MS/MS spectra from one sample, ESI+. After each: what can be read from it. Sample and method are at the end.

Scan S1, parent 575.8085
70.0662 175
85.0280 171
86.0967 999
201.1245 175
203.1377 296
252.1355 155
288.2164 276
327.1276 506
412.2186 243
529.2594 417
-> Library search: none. No formula scored well. Fragments with one fitting formula: 86.0967 C5H12N+, 85.0280 C4H5O2+. Often a marker: 86.0967 (leucine or isoleucine immonium); isomers are possible.

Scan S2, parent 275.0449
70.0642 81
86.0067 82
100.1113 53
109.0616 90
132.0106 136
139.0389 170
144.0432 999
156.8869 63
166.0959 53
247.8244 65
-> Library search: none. No formula scored well. Fragments with one fitting formula: 70.0642 C4H8N+.

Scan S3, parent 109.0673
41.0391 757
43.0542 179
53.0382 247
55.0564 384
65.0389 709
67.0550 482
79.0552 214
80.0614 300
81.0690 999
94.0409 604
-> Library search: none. No formula scored well. Fragments with one fitting formula: 41.0391 C3H5+.

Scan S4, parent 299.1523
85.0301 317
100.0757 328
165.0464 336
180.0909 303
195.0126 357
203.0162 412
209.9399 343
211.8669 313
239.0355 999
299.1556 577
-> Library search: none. No formula scored well. Fragments with one fitting formula: 100.0757 C5H10NO+.

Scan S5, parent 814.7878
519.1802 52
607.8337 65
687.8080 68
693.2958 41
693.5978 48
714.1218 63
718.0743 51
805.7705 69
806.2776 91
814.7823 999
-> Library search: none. No formula scored well.

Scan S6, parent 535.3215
72.0809 194 C4H10N+
86.0972 184 C5H12N+
116.0710 517 C5H10NO2+
120.0805 999 C8H10N+
175.1163 98
201.1199 118
333.0802 162
333.1864 207 C12H25N6O5+
480.2532 387
517.3038 117
-> Best ion formula, uncertain: C26H43N6O6+.

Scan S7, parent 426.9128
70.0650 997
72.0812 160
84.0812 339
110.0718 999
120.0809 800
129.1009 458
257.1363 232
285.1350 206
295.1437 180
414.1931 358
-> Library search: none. No formula scored well. Fragments with one fitting formula: 120.0809 C8H10N+, 84.0812 C5H10N+, 72.0812 C4H10N+, 70.0650 C4H8N+. Often a marker: 120.0809 (phenylalanine immonium), 84.0812 (lysine or pipecolate immonium), 70.0650 (proline immonium); isomers are possible.

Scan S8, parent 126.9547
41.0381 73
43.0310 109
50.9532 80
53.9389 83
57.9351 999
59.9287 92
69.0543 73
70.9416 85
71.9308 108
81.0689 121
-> Likely inorganic or metal-containing ion.

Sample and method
Sample origin: Homo sapiens
Mass spectrometer: 6545 Q-TOF LC/MS
Study: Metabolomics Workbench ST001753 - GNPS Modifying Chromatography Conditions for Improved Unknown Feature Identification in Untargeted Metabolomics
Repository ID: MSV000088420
